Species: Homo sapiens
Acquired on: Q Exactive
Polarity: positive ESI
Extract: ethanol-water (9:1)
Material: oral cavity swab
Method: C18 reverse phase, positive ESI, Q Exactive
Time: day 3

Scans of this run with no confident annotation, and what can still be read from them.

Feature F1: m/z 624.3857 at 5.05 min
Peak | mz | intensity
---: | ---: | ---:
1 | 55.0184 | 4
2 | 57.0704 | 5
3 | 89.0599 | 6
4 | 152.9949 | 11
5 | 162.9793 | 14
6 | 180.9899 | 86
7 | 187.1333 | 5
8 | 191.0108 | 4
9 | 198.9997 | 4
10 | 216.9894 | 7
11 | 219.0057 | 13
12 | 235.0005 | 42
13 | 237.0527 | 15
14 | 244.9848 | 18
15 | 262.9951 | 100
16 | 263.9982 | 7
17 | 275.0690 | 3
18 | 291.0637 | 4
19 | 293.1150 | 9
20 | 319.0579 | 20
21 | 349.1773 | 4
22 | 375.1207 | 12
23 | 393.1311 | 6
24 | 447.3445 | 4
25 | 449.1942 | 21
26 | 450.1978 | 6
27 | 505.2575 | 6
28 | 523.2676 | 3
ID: Best ion formula, uncertain: C30H59NO10P+.
Annotated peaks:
  55.0184 C3H3O+
  57.0704 C4H9+
  89.0599 C4H9O2+
  152.9949 C3H6O5P+
  162.9793 C4H4O5P+
  180.9899 C4H6O6P+
  187.1333 C10H19O3+
  191.0108 C6H8O5P+
  216.9894 C7H6O6P+
  219.0057 C7H8O6P+
  235.0005 C7H8O7P+
  237.0527 C8H14O6P+
  244.9848 C8H6O7P+
  262.9951 C8H8O8P+
  293.1150 C12H22O6P+
  319.0579 C12H16O8P+
  349.1773 C16H30O6P+

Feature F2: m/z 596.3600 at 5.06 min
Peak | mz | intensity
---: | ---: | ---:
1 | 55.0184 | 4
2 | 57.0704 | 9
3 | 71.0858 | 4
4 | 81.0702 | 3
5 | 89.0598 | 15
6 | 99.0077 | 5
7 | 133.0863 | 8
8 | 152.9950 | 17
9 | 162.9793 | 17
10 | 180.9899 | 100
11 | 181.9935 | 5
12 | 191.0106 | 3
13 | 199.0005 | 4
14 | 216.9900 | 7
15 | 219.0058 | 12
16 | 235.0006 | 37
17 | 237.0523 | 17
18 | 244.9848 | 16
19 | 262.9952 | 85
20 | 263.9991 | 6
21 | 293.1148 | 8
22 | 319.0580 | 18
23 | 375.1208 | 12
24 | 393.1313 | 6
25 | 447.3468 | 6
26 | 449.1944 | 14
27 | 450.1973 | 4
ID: C28H55NO10P+; most likely C28H51O10P as [M+NH4]+. No structure assigned.
Annotated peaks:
  57.0704 C4H9+
  71.0858 C5H11+
  89.0598 C4H9O2+
  99.0077 C4H3O3+
  133.0863 C6H13O3+
  152.9950 C3H6O5P+
  162.9793 C4H4O5P+
  180.9899 C4H6O6P+
  199.0005 C4H8O7P+
  216.9900 C7H6O6P+
  219.0058 C7H8O6P+
  235.0006 C7H8O7P+
  237.0523 C8H14O6P+
  244.9848 C8H6O7P+
  262.9952 C8H8O8P+
  293.1148 C12H22O6P+
  319.0580 C12H16O8P+
Structure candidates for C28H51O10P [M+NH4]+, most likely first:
  CCCCOC(=O)CC(C(=O)OCCCC)P(=O)(OCCCC)C(CC(=O)OCCCC)C(=O)OCCCC (in silico), p=0.16
  none of these, p=0.84

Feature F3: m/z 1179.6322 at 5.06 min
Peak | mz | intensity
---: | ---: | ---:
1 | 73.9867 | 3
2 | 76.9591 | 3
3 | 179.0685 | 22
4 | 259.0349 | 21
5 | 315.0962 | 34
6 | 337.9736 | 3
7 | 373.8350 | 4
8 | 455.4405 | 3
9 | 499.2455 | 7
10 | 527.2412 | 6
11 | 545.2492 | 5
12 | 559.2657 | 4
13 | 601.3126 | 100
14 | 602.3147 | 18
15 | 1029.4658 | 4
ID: Best ion formula, uncertain: C56H102NaO20P2+. Another ion of the same compound would help confirm this. Much of the strong signal is not assigned to this ion.

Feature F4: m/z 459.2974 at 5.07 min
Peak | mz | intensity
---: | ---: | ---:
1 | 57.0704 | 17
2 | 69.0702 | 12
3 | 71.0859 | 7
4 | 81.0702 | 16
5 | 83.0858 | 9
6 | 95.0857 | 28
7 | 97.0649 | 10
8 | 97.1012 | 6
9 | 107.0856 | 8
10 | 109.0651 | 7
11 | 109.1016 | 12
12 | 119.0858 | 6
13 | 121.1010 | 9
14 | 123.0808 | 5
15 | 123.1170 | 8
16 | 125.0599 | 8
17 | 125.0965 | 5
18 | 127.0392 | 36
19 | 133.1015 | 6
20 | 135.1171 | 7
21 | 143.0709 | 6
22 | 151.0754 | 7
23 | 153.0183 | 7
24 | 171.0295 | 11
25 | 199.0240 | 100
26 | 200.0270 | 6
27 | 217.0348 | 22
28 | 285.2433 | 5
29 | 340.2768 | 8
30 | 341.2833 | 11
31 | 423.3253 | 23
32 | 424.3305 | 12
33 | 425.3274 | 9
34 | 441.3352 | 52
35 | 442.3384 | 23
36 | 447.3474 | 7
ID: C24H43O8+; most likely C24H42O8 as [M+H]+. No structure assigned. A better scan would help confirm this.
Annotated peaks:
  57.0704 C4H9+
  69.0702 C5H9+
  71.0859 C5H11+
  81.0702 C6H9+
  83.0858 C6H11+
  95.0857 C7H11+
  97.0649 C6H9O+
  97.1012 C7H13+
  107.0856 C8H11+
  109.0651 C7H9O+
  109.1016 C8H13+
  119.0858 C9H11+
  123.1170 C9H15+
  125.0599 C7H9O2+
  127.0392 C6H7O3+
  133.1015 C10H13+
  135.1171 C10H15+
  143.0709 C7H11O3+
  151.0754 C9H11O2+
  153.0183 C7H5O4+
  171.0295 C7H7O5+
  199.0240 C8H7O6+
  217.0348 C8H9O7+
  285.2433 C17H33O3+ (loss of C7H10O5)
Structure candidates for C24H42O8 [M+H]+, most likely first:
  tetrabutyl butane-1,2,3,4-tetracarboxylate, CCCCOC(=O)CC(C(=O)OCCCC)C(CC(=O)OCCCC)C(=O)OCCCC, p=0.30
  tetrakis(2-methylpropyl) butane-1,2,3,4-tetracarboxylate, CC(C)COC(=O)CC(C(=O)OCC(C)C)C(CC(=O)OCC(C)C)C(=O)OCC(C)C, p=0.10
  tetrabutan-2-yl butane-1,2,3,4-tetracarboxylate, CCC(C)OC(=O)CC(C(=O)OC(C)CC)C(CC(=O)OC(C)CC)C(=O)OC(C)CC, p=0.04
  tetratert-butyl butane-1,2,3,4-tetracarboxylate, CC(C)(C)OC(=O)CC(C(=O)OC(C)(C)C)C(CC(=O)OC(C)(C)C)C(=O)OC(C)(C)C, p=0.03
  none of these, p=0.53

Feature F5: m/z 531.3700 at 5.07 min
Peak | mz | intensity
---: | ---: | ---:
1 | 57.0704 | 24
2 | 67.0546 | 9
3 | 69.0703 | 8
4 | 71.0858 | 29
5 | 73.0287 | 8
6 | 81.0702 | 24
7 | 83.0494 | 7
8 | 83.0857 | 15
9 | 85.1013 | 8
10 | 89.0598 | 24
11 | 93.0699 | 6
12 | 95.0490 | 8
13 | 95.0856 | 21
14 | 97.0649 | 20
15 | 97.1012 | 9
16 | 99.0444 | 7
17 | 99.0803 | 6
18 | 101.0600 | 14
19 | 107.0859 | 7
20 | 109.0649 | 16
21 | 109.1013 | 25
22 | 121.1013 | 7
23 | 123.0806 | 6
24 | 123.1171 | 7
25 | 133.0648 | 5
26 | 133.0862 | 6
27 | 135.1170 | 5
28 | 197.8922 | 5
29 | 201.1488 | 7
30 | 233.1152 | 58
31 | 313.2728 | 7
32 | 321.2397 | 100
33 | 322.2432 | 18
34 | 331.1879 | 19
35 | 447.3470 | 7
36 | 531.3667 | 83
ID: Low-mass fragments fit 135.1170 C10H15+, 123.1171 C9H15+, 109.1013 C8H13+, 107.0859 C8H11+, 97.1012 C7H13+, 95.0856 C7H11+, 93.0699 C7H9+, 89.0598 C4H9O2+, 85.1013 C6H13+, 83.0857 C6H11+, 81.0702 C6H9+, 73.0287 C3H5O2+, 71.0858 C5H11+, 69.0703 C5H9+, 67.0546 C5H7+, 57.0704 C4H9+.

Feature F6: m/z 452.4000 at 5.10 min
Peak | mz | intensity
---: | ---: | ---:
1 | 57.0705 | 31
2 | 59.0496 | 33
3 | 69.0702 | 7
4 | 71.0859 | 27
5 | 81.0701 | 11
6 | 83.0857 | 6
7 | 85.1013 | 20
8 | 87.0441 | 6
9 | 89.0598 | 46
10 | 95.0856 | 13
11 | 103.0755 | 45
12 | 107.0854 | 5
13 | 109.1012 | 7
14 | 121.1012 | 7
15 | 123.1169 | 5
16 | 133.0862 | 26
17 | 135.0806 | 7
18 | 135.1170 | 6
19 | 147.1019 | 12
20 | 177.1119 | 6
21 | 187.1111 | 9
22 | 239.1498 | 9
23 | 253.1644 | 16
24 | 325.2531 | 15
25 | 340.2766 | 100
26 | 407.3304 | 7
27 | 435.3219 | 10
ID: Low-mass fragments fit 135.1170 C10H15+, 109.1012 C8H13+, 107.0854 C8H11+, 95.0856 C7H11+, 89.0598 C4H9O2+, 87.0441 C4H7O2+, 85.1013 C6H13+, 83.0857 C6H11+, 81.0701 C6H9+, 71.0859 C5H11+, 69.0702 C5H9+, 59.0496 C3H7O+, 57.0705 C4H9+.

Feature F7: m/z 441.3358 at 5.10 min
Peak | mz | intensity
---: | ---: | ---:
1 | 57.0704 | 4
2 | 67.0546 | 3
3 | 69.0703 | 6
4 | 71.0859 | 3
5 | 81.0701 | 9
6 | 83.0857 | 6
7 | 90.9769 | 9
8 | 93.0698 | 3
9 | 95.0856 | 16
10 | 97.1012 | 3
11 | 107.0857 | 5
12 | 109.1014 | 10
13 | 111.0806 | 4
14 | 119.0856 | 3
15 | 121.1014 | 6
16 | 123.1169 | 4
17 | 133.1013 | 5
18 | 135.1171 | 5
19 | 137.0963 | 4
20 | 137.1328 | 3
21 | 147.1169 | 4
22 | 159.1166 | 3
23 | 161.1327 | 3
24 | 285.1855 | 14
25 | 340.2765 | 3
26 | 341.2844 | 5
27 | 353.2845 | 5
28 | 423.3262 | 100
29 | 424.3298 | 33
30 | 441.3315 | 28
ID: C29H45O3+; most likely C29H44O3 as [M+H]+. No structure assigned.
Annotated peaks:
  57.0704 C4H9+
  69.0703 C5H9+
  81.0701 C6H9+
  83.0857 C6H11+
  95.0856 C7H11+
  107.0857 C8H11+
  109.1014 C8H13+
  123.1169 C9H15+
  133.1013 C10H13+
  135.1171 C10H15+
  137.0963 C9H13O+
  285.1855 C19H25O2+ (loss of C10H20O)
  341.2844 C24H37O+ (loss of C5H8O2)
  353.2845 C25H37O+ (loss of C4H8O2)
  423.3262 C29H43O2+ (loss of H2O)
  441.3315 C29H45O3+ (precursor)

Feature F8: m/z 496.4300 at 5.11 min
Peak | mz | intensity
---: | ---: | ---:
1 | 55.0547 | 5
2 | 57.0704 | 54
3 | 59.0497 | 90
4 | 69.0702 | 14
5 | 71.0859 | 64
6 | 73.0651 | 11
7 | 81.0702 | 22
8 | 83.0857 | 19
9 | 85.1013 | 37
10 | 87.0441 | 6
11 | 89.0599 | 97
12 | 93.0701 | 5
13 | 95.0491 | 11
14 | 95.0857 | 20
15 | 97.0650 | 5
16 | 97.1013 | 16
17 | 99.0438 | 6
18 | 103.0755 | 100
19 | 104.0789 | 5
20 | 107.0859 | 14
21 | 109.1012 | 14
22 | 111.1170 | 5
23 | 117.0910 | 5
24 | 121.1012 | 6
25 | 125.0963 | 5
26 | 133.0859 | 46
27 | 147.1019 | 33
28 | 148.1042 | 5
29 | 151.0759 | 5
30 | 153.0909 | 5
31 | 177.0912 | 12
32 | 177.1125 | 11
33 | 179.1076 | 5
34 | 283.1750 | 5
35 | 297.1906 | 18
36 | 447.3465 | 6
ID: Low-mass fragments fit 111.1170 C8H15+, 109.1012 C8H13+, 107.0859 C8H11+, 97.1013 C7H13+, 95.0857 C7H11+, 93.0701 C7H9+, 89.0599 C4H9O2+, 87.0441 C4H7O2+, 85.1013 C6H13+, 83.0857 C6H11+, 81.0702 C6H9+, 73.0651 C4H9O+, 71.0859 C5H11+, 69.0702 C5H9+, 59.0497 C3H7O+, 57.0704 C4H9+.
